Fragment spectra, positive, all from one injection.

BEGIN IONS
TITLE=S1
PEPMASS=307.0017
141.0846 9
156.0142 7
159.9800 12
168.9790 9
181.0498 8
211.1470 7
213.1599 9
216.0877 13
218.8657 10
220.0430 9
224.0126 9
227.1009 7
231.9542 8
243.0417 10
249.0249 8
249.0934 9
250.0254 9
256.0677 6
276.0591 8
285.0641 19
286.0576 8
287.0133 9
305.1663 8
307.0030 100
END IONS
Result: Ion formula C10H9ClN4NaO2S+; adduct and structure open. This ion alone may not settle the call. Retention time: 2.5 min.

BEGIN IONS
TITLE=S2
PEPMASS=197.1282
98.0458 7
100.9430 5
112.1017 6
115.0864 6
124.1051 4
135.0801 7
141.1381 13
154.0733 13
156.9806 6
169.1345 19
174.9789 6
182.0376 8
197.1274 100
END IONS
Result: Best ion formula, uncertain: C10H17N2O2+. Retention time: 2.2 min.

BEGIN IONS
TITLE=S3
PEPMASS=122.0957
79.0562 10
79.9830 8
99.9468 6
105.0690 100 C8H9+
106.0759 9
122.0970 45 C8H12N+ precursor
END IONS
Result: Ion formula C8H12N+; adduct and structure open. This scan alone may not settle the call. (p = 0.97). Retention time: 1.2 min.

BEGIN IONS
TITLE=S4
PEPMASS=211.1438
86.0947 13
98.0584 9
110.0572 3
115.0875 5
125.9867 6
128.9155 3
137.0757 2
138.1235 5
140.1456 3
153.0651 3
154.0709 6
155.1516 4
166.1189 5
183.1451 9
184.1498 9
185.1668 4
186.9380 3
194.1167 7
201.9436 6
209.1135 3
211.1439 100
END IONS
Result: Ion formula C11H19N2O2+; adduct and structure open. Retention time: 2.4 min.

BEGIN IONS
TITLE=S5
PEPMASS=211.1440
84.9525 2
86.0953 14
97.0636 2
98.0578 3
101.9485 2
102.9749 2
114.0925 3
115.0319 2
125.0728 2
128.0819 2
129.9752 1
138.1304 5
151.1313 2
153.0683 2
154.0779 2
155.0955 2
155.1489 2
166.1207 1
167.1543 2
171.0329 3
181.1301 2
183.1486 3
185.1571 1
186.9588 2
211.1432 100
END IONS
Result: Tentatively Cyclo(proline-leucine), CC(C)CC1NC(=O)C2CCCN2C1=O or a related isomer (C11H18N2O2, [M+H]+). Retention time: 1.3 min.

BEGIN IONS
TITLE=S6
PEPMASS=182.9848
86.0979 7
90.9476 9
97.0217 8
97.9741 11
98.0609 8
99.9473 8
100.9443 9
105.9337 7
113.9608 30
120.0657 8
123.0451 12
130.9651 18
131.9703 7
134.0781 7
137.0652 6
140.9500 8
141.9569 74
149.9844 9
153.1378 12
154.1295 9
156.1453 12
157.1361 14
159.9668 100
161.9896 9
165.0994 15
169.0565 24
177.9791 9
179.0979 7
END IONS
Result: Reads as inorganic or metal-containing ion. This scan alone may not settle the call. (p = 0.78). Retention time: 1.8 min.

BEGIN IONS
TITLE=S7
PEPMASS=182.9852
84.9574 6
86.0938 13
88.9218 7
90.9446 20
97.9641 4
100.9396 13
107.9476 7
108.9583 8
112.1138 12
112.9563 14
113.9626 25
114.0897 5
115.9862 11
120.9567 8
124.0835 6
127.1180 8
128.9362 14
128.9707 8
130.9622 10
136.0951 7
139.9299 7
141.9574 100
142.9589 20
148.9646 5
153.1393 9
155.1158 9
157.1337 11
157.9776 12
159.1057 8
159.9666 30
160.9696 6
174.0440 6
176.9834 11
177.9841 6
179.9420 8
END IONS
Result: Reads as inorganic or metal-containing ion. This scan alone may not settle the call. (p = 0.78). Retention time: 0.7 min.

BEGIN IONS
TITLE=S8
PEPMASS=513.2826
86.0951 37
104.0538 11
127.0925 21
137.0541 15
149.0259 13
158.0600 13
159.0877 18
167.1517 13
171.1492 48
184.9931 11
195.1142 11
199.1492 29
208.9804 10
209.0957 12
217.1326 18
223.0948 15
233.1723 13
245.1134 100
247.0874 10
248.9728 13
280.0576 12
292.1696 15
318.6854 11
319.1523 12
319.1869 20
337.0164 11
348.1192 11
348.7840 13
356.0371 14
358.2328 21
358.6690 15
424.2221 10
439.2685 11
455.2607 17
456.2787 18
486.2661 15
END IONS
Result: Low-mass fragments fit 86.0951 C5H12N+. Possible markers: 86.0951 (leucine or isoleucine immonium). Retention time: 2.7 min.

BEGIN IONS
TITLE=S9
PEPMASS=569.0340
108.0436 27 C6H6NO+
110.9720 7
115.0713 7
130.0193 14
147.0723 10
156.0126 67
157.9964 7
159.0770 12 C6H11N2O3+
166.1221 9 C10H16NO+
183.1599 8
184.1515 7
185.1731 6
212.8668 7
217.1463 8
227.0118 8
230.1122 52
231.1241 17 C12H15N4O+
232.1322 11
233.1328 6
283.1123 6
284.2159 7
285.0201 100
285.1609 8
286.0231 7
287.0134 35
287.0701 7
287.1598 7
322.2376 11
337.9205 7
364.9996 7
375.1298 8
414.9685 7
428.0739 10
475.2423 9
545.9487 8
557.7192 7
END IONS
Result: Ion formula C20H19Cl2N8O4S2+; adduct and structure open. This scan alone may not settle the call. (p = 0.98). Retention time: 2.5 min.

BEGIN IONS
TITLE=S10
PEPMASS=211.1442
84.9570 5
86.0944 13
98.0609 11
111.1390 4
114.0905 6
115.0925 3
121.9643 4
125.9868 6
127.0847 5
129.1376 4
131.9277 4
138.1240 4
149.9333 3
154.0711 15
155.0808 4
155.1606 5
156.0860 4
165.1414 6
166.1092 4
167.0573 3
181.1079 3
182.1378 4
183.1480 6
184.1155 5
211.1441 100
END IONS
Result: Ion formula C11H19N2O2+; adduct and structure open. Retention time: 0.8 min.

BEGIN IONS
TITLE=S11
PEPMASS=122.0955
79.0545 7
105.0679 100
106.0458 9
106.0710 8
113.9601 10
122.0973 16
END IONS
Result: Ion formula C8H12N+; adduct and structure open. This scan alone may not settle the call. Retention time: 1.7 min.

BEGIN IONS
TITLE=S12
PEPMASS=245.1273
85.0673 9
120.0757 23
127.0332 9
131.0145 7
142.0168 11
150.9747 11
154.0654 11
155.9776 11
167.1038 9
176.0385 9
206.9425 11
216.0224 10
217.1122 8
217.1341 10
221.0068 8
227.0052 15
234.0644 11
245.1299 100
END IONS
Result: Best ion formula, uncertain: C14H17N2O2+. This scan alone may not settle the call. Retention time: 2.9 min.

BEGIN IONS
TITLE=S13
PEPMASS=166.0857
74.9517 2
84.9597 13
95.0775 2
100.9299 2
102.9725 4
103.0523 10
105.0345 1
107.0473 3
118.9465 2
120.0803 100 C8H10N+ phenylalanine immonium
121.0824 5
122.0120 1
122.0934 3
125.9627 2
125.9869 6
128.9373 2
131.0470 2
143.9971 4
146.9438 1
148.0761 2
149.0582 5 C9H9O2+
150.0625 1
166.0864 15 C9H12NO2+ precursor
END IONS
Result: C9H11NO2, seen as [M+H]+; assigned to Phenylalanine, NC(Cc1ccccc1)C(=O)O. Likely class: Carboxylic acids and derivatives. This scan alone may not settle the call. (p = 0.91). Retention time: 0.5 min.
Possible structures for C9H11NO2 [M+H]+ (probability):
Phenylalanine, NC(Cc1ccccc1)C(=O)O 91%
none of these 9%

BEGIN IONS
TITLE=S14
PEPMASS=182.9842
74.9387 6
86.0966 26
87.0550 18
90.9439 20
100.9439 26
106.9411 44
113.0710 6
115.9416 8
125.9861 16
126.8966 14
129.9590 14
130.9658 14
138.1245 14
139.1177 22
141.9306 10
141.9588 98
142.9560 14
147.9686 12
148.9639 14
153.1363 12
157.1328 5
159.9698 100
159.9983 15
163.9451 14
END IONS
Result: Reads as inorganic or metal-containing ion. This scan alone may not settle the call. (p = 0.77). Retention time: 1.4 min.

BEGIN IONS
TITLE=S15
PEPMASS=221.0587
107.0601 12 C6H7N2+
133.9662 7
158.9366 14
169.0584 5
179.0200 8
185.0826 22 C10H9N4+
186.0888 37 C10H10N4+•
193.0914 12
218.0364 9
221.0588 100 C10H10ClN4+ precursor
END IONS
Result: Best ion formula, uncertain: C10H10ClN4+. (p = 0.69). Retention time: 0.8 min.

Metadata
Mass spectrometer: maXis
Method: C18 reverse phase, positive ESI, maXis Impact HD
Run type: blank
Study: HMP cultures full set
Keywords: bacteria, cultures, gut
